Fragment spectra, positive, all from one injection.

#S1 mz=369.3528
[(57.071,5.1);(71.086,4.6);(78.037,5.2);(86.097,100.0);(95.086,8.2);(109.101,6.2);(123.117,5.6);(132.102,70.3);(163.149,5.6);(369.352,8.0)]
Fragments with one fitting formula: 163.149 C12H19+, 132.102 C6H14NO2+, 123.117 C9H15+, 109.101 C8H13+, 95.086 C7H11+, 86.097 C5H12N+, 57.071 C4H9+. Eluted at 492 s.

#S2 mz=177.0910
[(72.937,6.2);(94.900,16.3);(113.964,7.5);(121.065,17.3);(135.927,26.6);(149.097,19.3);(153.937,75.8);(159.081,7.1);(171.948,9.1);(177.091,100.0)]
Ion formula probably C11H13O2+. Eluted at 495 s.

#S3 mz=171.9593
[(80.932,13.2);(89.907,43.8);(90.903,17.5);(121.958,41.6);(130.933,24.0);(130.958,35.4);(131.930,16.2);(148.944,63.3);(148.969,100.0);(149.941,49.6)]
Likely inorganic or metal-containing ion. (p = 0.80). Eluted at 497 s.

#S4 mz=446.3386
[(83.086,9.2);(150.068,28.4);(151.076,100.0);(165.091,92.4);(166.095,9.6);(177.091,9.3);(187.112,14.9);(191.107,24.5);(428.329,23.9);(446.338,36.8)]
Candidate ion formulas, none certain: C26H44N3O3+ 0.60; C24H49NO4P+ 0.39. Top candidate: [M+H]+ of C26H43N3O3. Losses from the precursor: H2O to 428.329. Fragments with one fitting formula: 83.086 C6H11+. Eluted at 498 s.

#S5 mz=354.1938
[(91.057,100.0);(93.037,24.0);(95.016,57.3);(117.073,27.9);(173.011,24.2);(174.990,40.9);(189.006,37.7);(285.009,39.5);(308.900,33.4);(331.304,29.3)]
Not annotated. Eluted at 498 s.

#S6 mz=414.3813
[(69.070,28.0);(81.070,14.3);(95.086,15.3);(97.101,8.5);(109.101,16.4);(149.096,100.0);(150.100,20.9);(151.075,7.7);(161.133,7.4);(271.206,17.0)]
Ion formula C29H49O+; adduct and structure open. Class: Prenol lipids. The selected precursor is its M+1 isotope peak. (p = 0.94). Eluted at 500 s.

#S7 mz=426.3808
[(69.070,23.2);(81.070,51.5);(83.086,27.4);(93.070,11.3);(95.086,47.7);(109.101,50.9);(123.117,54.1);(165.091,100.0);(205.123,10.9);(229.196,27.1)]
Ion formula probably C30H49O+. The selected precursor is its M+1 isotope peak. (p = 0.69). Eluted at 507 s.

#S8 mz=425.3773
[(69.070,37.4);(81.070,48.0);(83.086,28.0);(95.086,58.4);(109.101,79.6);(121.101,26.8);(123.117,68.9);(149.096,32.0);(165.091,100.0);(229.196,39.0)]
Ion formula probably C30H49O+. (p = 0.74). Eluted at 508 s.

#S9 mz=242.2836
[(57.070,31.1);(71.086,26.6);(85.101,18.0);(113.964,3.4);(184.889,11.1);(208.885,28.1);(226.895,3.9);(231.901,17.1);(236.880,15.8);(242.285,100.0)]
Ion formula C16H36N+; adduct and structure open. Eluted at 508 s.

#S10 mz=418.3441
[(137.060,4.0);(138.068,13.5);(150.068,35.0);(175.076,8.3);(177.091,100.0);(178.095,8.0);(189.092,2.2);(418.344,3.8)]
Candidate ion formulas, none certain: C23H49NO3P+ 0.22; C25H44N3O2+ 0.14. Eluted at 536 s.

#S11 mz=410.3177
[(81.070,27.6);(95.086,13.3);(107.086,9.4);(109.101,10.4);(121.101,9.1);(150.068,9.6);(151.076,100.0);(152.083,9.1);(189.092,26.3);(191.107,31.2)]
Candidate ion formulas, none certain: C24H45NO2P+ 0.10. Fragments with one fitting formula: 151.076 C9H11O2+, 121.101 C9H13+, 109.101 C8H13+, 107.086 C8H11+, 95.086 C7H11+, 81.070 C6H9+. Eluted at 550 s.

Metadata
Organism or sample type: Homo sapiens
MS platform: Q Exactive
Material: feces
Method: C18 RP-UHPLC Q Exactive positive
Data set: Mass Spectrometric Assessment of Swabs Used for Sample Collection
